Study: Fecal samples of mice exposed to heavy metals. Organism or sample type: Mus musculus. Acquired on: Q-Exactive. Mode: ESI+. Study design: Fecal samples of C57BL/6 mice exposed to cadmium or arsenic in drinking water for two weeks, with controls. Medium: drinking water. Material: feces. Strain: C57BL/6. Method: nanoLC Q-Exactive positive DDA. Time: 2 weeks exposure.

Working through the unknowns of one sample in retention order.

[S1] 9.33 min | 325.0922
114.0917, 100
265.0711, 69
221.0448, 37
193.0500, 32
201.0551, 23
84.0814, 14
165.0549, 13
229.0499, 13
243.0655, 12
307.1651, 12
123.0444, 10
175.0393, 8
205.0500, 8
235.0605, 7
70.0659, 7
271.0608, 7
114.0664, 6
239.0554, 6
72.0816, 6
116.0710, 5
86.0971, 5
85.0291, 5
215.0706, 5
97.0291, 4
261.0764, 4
Losses from the precursor: C2H4O2 to 265.0711, C5H8O4 to 193.0500. Fragments with one fitting formula: 116.0710 C5H10NO2+, 114.0664 C4H8N3O+, 86.0971 C5H12N+, 84.0814 C5H10N+, 72.0816 C4H10N+, 70.0659 C4H8N+. No confident formula. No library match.

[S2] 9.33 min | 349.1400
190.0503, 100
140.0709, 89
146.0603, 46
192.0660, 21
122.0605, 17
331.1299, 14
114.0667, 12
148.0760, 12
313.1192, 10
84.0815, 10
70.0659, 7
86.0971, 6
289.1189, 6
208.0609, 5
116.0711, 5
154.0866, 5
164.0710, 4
Likely formula C17H20N2O6 ([M+H]+, ion C17H21N2O6+). (p = 0.80).
Peak assignments: 70.0659: C4H8N+ | 84.0815: C5H10N+ | 86.0971: C5H12N+ | 116.0711: C5H10NO2+ | 122.0605: C7H8NO+ | 140.0709: C7H10NO2+ | 146.0603: C9H8NO+ | 148.0760: C9H10NO+ | 154.0866: C8H12NO2+ (loss of C9H9NO4) | 164.0710: C9H10NO2+ (loss of C8H11NO4) | 190.0503: C10H8NO3+ (loss of C7H13NO3) | 192.0660: C10H10NO3+ (loss of C7H11NO3) | 208.0609: C10H10NO4+ (loss of C7H11NO2) | 289.1189: C15H17N2O4+ (loss of C2H4O2) | 313.1192: C17H17N2O4+ (loss of 2 H2O) | 331.1299: C17H19N2O5+ (loss of H2O)

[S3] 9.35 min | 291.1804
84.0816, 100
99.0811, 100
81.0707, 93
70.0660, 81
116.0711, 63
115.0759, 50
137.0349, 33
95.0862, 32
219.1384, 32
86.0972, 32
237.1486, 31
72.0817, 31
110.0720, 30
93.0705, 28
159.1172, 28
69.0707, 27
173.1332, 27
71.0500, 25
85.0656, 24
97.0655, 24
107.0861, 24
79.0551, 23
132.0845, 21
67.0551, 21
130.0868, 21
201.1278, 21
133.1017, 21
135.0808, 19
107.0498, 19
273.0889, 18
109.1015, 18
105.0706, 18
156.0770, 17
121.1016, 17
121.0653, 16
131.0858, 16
Losses from the precursor: 3 H2O to 237.1486. Fragments with one fitting formula: 156.0770 C6H10N3O2+, 116.0711 C5H10NO2+, 109.1015 C8H13+, 99.0811 C6H11O+, 97.0655 C6H9O+, 95.0862 C7H11+, 86.0972 C5H12N+, 85.0656 C5H9O+, 84.0816 C5H10N+, 81.0707 C6H9+, 79.0551 C6H7+, 72.0817 C4H10N+, 71.0500 C4H7O+, 70.0660 C4H8N+, 69.0707 C5H9+, 67.0551 C5H7+. Ranked ion formulas (unconfirmed): C15H23N4O2+, score 0.08. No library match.

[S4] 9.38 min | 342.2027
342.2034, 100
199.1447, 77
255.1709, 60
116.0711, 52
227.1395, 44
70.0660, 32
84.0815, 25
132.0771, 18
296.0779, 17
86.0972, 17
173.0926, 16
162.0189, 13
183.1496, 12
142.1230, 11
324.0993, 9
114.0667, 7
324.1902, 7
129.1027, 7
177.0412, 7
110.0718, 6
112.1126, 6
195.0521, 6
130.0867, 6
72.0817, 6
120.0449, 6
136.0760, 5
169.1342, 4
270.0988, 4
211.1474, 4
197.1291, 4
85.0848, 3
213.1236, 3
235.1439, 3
Likely formula C16H27N3O5 ([M+H]+, ion C16H28N3O5+). This scan alone may not settle the call. (p = 0.88).
Peak assignments: 70.0660: C4H8N+ | 72.0817: C4H10N+ | 84.0815: C5H10N+ | 86.0972: C5H12N+ | 110.0718: C5H8N3+ | 112.1126: C7H14N+ | 114.0667: C4H8N3O+ | 116.0711: C5H10NO2+ | 120.0449: C7H6NO+ | 129.1027: C6H13N2O+ | 130.0867: C6H12NO2+ | 132.0771: C4H10N3O2+ | 136.0760: C8H10NO+ | 142.1230: C8H16NO+ | 169.1342: C9H17N2O+ (loss of C7H11NO4) | 173.0926: C7H13N2O3+ (loss of C9H15NO2) | 183.1496: C10H19N2O+ (loss of C6H9NO4) | 197.1291: C10H17N2O2+ (loss of C6H11NO3) | 199.1447: C10H19N2O2+ (loss of C6H9NO3) | 213.1236: C10H17N2O3+ (loss of C6H11NO2) | 227.1395: C11H19N2O3+ (loss of C5H9NO2) | 235.1439: C13H19N2O2+ (loss of C3H9NO3) | 255.1709: C13H23N2O3+ (loss of C3H5NO2) | 342.2034: C16H28N3O5+ precursor

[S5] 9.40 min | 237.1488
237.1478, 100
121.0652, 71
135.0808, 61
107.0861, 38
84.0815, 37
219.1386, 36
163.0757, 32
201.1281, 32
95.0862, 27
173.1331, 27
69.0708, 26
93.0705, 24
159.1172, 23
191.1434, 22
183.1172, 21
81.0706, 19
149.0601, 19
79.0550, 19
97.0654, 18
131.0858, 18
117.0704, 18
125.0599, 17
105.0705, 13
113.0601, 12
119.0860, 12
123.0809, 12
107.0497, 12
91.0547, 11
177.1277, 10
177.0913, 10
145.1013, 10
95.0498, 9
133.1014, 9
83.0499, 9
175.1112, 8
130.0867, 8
Losses from the precursor: H2O to 219.1386, 2 H2O to 201.1281, CH2O2 to 191.1434, CH2O2 + H2O to 173.1331. Fragments with one fitting formula: 173.1331 C13H17+, 159.1172 C12H15+, 145.1013 C11H13+, 133.1014 C10H13+, 131.0858 C10H11+, 119.0860 C9H11+, 117.0704 C9H9+, 107.0861 C8H11+, 105.0705 C8H9+, 97.0654 C6H9O+, 95.0862 C7H11+, 95.0498 C6H7O+, 93.0705 C7H9+, 91.0547 C7H7+, 84.0815 C5H10N+, 83.0499 C5H7O+, 81.0706 C6H9+, 79.0550 C6H7+, 69.0708 C5H9+. No confident formula. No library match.

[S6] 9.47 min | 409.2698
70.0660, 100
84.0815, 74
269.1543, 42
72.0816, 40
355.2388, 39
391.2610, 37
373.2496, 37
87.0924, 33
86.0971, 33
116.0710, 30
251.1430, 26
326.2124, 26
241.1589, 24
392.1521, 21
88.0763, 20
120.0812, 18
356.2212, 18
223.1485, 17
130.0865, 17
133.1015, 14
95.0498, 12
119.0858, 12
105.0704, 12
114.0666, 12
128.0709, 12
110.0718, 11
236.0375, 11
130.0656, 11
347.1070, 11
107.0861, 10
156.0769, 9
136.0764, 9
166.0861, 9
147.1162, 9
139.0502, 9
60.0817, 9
Ion formula probably C22H37N2O5+. This scan alone may not settle the call. (p = 0.76).
Peak assignments: 60.0817: C3H10N+ | 70.0660: C4H8N+ | 72.0816: C4H10N+ | 84.0815: C5H10N+ | 86.0971: C5H12N+ | 87.0924: C4H11N2+ | 88.0763: C4H10NO+ | 95.0498: C6H7O+ | 105.0704: C8H9+ | 107.0861: C8H11+ | 116.0710: C5H10NO2+ | 119.0858: C9H11+ | 120.0812: C8H10N+ | 128.0709: C6H10NO2+ | 130.0656: C9H8N+ | 130.0865: C6H12NO2+ | 133.1015: C10H13+ | 136.0764: C8H10NO+ | 139.0502: C6H7N2O2+ | 166.0861: C9H12NO2+ | 223.1485: C17H19+ (loss of C5H18N2O5) | 326.2124: C21H28NO2+ (loss of CH9NO3) | 355.2388: C22H31N2O2+ (loss of 3 H2O) | 373.2496: C22H33N2O3+ (loss of 2 H2O) | 391.2610: C22H35N2O4+ (loss of H2O)

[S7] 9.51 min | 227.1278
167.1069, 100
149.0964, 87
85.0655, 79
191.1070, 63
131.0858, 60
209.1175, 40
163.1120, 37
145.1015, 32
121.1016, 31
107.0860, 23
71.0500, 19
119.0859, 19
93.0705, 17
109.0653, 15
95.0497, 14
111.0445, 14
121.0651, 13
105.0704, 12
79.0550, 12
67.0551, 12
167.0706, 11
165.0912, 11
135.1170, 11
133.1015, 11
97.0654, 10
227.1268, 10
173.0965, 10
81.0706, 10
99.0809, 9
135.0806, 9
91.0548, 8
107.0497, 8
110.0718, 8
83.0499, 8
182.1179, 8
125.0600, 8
Likely 12-hydroxyjasmonic acid, O=C(O)CC1CCC(=O)C1CC=CCCO or a close isomer (C12H18O4, [M+H]+). Likely class: Fatty Acyls. (p = 0.82).
Ranked candidates for C12H18O4 [M+H]+: 12-hydroxyjasmonic acid, O=C(O)CC1CCC(=O)C1CC=CCCO, p=44% | 5-[2-(5-acetyloxolan-2-yl)ethyl]oxolan-2-one, CC(=O)C1CCC(CCC2CCC(=O)O2)O1, p=3% | other, p=53%
Peak assignments: 67.0551: C5H7+ (loss of C7H12O4) | 71.0500: C4H7O+ (loss of C8H12O3) | 79.0550: C6H7+ (loss of C6H12O4) | 81.0706: C6H9+ (loss of C6H10O4) | 83.0499: C5H7O+ (loss of C7H12O3) | 85.0655: C5H9O+ (loss of C7H10O3) | 91.0548: C7H7+ (loss of C5H12O4) | 93.0705: C7H9+ (loss of C5H10O4) | 95.0497: C6H7O+ (loss of C6H12O3) | 97.0654: C6H9O+ (loss of C6H10O3) | 99.0809: C6H11O+ (loss of C6H8O3) | 105.0704: C8H9+ (loss of C4H10O4) | 107.0497: C7H7O+ (loss of C5H12O3) | 107.0860: C8H11+ (loss of C4H8O4) | 109.0653: C7H9O+ (loss of C5H10O3) | 111.0445: C6H7O2+ (loss of C6H12O2) | 119.0859: C9H11+ (loss of C3H8O4) | 121.0651: C8H9O+ (loss of C4H10O3) | 121.1016: C9H13+ (loss of C3H6O4) | 125.0600: C7H9O2+ (loss of C5H10O2) | 131.0858: C10H11+ (loss of C2H8O4) | 133.1015: C10H13+ (loss of C2H6O4) | 135.0806: C9H11O+ (loss of C3H8O3) | 135.1170: C10H15+ (loss of C2H4O4) | 145.1015: C11H13+ (loss of CH6O4) | 149.0964: C10H13O+ (loss of C2H6O3) | 163.1120: C11H15O+ (loss of CH2O2 + H2O) | 165.0912: C10H13O2+ (loss of C2H6O2) | 167.0706: C9H11O3+ (loss of C3H8O) | 167.1069: C10H15O2+ (loss of C2H4O2) | 173.0965: C12H13O+ (loss of 3 H2O) | 191.1070: C12H15O2+ (loss of 2 H2O) | 209.1175: C12H17O3+ (loss of H2O) | 227.1268: C12H19O4+ precursor

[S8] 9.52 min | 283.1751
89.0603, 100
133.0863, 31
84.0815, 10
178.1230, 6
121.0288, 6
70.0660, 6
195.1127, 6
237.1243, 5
[M+H]+ of C12H26O7, probably Hexaethylene glycol, OCCOCCOCCOCCOCCOCCO. (p = 0.72).
Ranked candidates for C12H26O7 [M+H]+: Hexaethylene glycol, OCCOCCOCCOCCOCCOCCO, p=72% | other, p=28%
Peak assignments: 89.0603: C4H9O2+ from *CCOCCO | 121.0288: C7H5O2+ (loss of C5H22O5) | 133.0863: C6H13O3+ from *CCOCCOCCO

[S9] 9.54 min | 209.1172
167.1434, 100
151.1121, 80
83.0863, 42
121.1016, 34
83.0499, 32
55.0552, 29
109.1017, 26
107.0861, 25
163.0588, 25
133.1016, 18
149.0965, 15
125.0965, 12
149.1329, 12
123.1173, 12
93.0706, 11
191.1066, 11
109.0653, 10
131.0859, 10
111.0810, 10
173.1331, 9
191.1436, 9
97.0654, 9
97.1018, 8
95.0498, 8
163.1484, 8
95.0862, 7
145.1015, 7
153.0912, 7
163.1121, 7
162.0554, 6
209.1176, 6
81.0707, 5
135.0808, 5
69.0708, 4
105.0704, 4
The ion is C12H17O3+. (p = 0.96).
Peak assignments: 55.0552: C4H7+ (loss of C8H10O3) | 69.0708: C5H9+ (loss of C7H8O3) | 81.0707: C6H9+ (loss of C6H8O3) | 83.0499: C5H7O+ (loss of C7H10O2) | 83.0863: C6H11+ (loss of C6H6O3) | 93.0706: C7H9+ (loss of C5H8O3) | 95.0498: C6H7O+ (loss of C6H10O2) | 95.0862: C7H11+ (loss of C5H6O3) | 97.0654: C6H9O+ (loss of C6H8O2) | 97.1018: C7H13+ (loss of C5H4O3) | 105.0704: C8H9+ (loss of C4H8O3) | 107.0861: C8H11+ (loss of C4H6O3) | 109.0653: C7H9O+ (loss of C5H8O2) | 109.1017: C8H13+ (loss of C4H4O3) | 111.0810: C7H11O+ (loss of C5H6O2) | 121.1016: C9H13+ (loss of C3H4O3) | 123.1173: C9H15+ (loss of C3H2O3) | 125.0965: C8H13O+ (loss of C4H4O2) | 131.0859: C10H11+ (loss of C2H6O3) | 133.1016: C10H13+ (loss of C2H4O3) | 135.0808: C9H11O+ (loss of C3H6O2) | 145.1015: C11H13+ (loss of CH2O2 + H2O) | 149.0965: C10H13O+ (loss of C2H4O2) | 151.1121: C10H15O+ (loss of C2H2O2) | 153.0912: C9H13O2+ (loss of C3H4O) | 163.1121: C11H15O+ (loss of CH2O2) | 191.1066: C12H15O2+ (loss of H2O) | 209.1176: C12H17O3+ precursor

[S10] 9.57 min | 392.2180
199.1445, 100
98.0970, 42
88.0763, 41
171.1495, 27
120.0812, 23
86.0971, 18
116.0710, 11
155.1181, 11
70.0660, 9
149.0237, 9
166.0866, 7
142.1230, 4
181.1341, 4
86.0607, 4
Ion formula probably C20H30N3O5+. (p = 0.62).
Peak assignments: 70.0660: C4H8N+ | 86.0607: C4H8NO+ | 86.0971: C5H12N+ | 88.0763: C4H10NO+ | 98.0970: C6H12N+ | 116.0710: C5H10NO2+ | 120.0812: C8H10N+ | 142.1230: C8H16NO+ | 149.0237: C8H5O3+ | 155.1181: C8H15N2O+ | 166.0866: C9H12NO2+ | 171.1495: C9H19N2O+ | 181.1341: C10H17N2O+ | 199.1445: C10H19N2O2+ (loss of C10H11NO3)

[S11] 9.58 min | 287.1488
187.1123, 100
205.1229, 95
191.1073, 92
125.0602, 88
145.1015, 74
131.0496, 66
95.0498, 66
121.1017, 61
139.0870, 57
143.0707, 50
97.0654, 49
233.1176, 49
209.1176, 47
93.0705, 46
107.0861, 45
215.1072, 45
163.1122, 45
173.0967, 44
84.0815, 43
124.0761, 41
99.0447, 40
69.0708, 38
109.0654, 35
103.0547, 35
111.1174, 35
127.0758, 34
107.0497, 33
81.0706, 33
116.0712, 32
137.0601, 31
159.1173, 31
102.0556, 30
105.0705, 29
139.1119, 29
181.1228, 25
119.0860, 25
Losses from the precursor: 3 H2O to 233.1176, C6H8O6 to 111.1174, C6H12O6 to 107.0861. Fragments with one fitting formula: 159.1173 C12H15+, 121.1017 C9H13+, 119.0860 C9H11+, 116.0712 C5H10NO2+, 111.1174 C8H15+, 107.0861 C8H11+, 107.0497 C7H7O+, 105.0705 C8H9+, 103.0547 C8H7+, 102.0556 C4H8NO2+, 99.0447 C5H7O2+, 97.0654 C6H9O+, 95.0498 C6H7O+, 93.0705 C7H9+, 84.0815 C5H10N+, 81.0706 C6H9+, 69.0708 C5H9+. No confident formula. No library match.

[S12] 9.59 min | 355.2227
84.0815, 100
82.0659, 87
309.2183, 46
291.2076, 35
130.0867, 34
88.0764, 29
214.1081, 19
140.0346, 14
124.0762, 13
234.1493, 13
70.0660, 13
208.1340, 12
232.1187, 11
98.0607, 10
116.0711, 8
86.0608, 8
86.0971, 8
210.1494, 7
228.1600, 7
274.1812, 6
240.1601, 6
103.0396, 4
The ion is C18H31N2O5+. This scan alone may not settle the call. (p = 0.91).
Peak assignments: 70.0660: C4H8N+ | 82.0659: C5H8N+ | 84.0815: C5H10N+ | 86.0608: C4H8NO+ | 86.0971: C5H12N+ | 88.0764: C4H10NO+ | 98.0607: C5H8NO+ | 103.0396: C4H7O3+ | 116.0711: C5H10NO2+ | 124.0762: C7H10NO+ | 130.0867: C6H12NO2+ | 140.0346: C6H6NO3+ | 208.1340: C12H18NO2+ (loss of C6H13NO3) | 210.1494: C12H20NO2+ (loss of C6H11NO3) | 214.1081: C10H16NO4+ (loss of C8H15NO) | 228.1600: C12H22NO3+ (loss of C6H9NO2) | 232.1187: C10H18NO5+ (loss of C8H13N) | 234.1493: C14H20NO2+ (loss of C4H11NO3) | 240.1601: C13H22NO3+ (loss of C5H9NO2) | 274.1812: C17H24NO2+ (loss of CH7NO3) | 291.2076: C17H27N2O2+ (loss of CH2O2 + H2O) | 309.2183: C17H29N2O3+ (loss of CH2O2)

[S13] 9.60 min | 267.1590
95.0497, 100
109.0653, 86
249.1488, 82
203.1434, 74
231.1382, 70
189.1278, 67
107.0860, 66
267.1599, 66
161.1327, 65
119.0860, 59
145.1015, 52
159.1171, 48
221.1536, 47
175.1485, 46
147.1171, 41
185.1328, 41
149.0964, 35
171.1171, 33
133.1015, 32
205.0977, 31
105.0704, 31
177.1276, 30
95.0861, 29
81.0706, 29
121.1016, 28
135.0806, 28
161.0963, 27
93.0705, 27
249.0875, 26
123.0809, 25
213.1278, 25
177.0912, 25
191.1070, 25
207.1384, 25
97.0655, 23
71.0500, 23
Losses from the precursor: H2O to 249.1488, 2 H2O to 231.1382, CH2O2 to 221.1536, CH2O2 + H2O to 203.1434. Fragments with one fitting formula: 161.1327 C12H17+, 159.1171 C12H15+, 147.1171 C11H15+, 145.1015 C11H13+, 133.1015 C10H13+, 121.1016 C9H13+, 119.0860 C9H11+, 107.0860 C8H11+, 105.0704 C8H9+, 97.0655 C6H9O+, 95.0861 C7H11+, 95.0497 C6H7O+, 93.0705 C7H9+, 81.0706 C6H9+, 71.0500 C4H7O+. No confident formula. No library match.

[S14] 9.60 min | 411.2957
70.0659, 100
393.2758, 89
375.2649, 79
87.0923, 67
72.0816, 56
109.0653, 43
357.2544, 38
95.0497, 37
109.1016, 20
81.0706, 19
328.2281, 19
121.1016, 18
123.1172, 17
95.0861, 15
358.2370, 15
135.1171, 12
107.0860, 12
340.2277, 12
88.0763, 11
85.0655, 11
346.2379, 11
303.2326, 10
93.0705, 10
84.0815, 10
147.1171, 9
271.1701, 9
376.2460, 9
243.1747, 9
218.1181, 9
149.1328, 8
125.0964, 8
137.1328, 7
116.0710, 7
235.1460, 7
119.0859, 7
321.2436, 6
Fragments with one fitting formula: 149.1328 C11H17+, 147.1171 C11H15+, 137.1328 C10H17+, 135.1171 C10H15+, 123.1172 C9H15+, 121.1016 C9H13+, 119.0859 C9H11+, 116.0710 C5H10NO2+, 109.1016 C8H13+, 107.0860 C8H11+, 95.0861 C7H11+, 95.0497 C6H7O+, 93.0705 C7H9+, 88.0763 C4H10NO+, 87.0923 C4H11N2+, 85.0655 C5H9O+, 84.0815 C5H10N+, 81.0706 C6H9+, 72.0816 C4H10N+, 70.0659 C4H8N+. No confident formula. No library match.

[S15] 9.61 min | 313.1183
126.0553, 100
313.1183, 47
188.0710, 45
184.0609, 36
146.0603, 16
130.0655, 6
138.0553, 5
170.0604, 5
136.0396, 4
[M+H]+ of C17H16N2O4; a weak lead is Calipyridone C, Cc1cc(O)cc(=O)n1C(Cc1c[nH]c2ccccc12)C(=O)O or something close to it. (p = 0.52).
Ranked candidates for C17H16N2O4 [M+H]+: Calipyridone C, Cc1cc(O)cc(=O)n1C(Cc1c[nH]c2ccccc12)C(=O)O, p=50% | 2-(2,6-dihydroxyanilino)-3-(1H-indol-3-yl)propanoic acid, O=C(O)C(Cc1c[nH]c2ccccc12)Nc1c(O)cccc1O, p=3% | other, p=47%
Peak assignments: 126.0553: C6H8NO2+ (loss of C11H9NO2) | 130.0655: C9H8N+ (loss of C8H9NO4) | 136.0396: C7H6NO2+ (loss of C10H11NO2) | 138.0553: C7H8NO2+ (loss of C10H9NO2) | 146.0603: C9H8NO+ (loss of C8H9NO3) | 170.0604: C11H8NO+ (loss of C6H9NO3) | 184.0609: C8H10NO4+ (loss of C9H7N) | 188.0710: C11H10NO2+ (loss of C6H7NO2) | 313.1183: C17H17N2O4+ precursor

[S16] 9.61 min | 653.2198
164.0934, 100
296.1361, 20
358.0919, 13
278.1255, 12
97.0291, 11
[M+H]+ of C24H33N10O10P; a weak lead is CN(C)c1ncnc2c1ncn2C1OC(COP(=O)(O)OCC2OC(n3cnc4c(N(C)C)ncnc43)C(O)C2O)C(O)C1O or something close to it. Likely class: Purine nucleotides. (p = 0.51).
Ranked candidates for C24H33N10O10P [M+H]+: CN(C)c1ncnc2c1ncn2C1OC(COP(=O)(O)OCC2OC(n3cnc4c(N(C)C)ncnc43)C(O)C2O)C(O)C1O, p=35% | CN(C)c1ncnc2c1ncn2C1OC(COP(=O)(O)OC2C(CO)OC(n3cnc4c(N(C)C)ncnc43)C2O)C(O)C1O (in silico), p=5% | CN(C)c1ncnc2c1ncn2C1OC(COP(=O)(O)OC2C(O)C(CO)OC2n2cnc3c(N(C)C)ncnc32)C(O)C1O (in silico), p=5% | other, p=55%
Peak assignments: 97.0291: C5H5O2+ | 164.0934: C7H10N5+
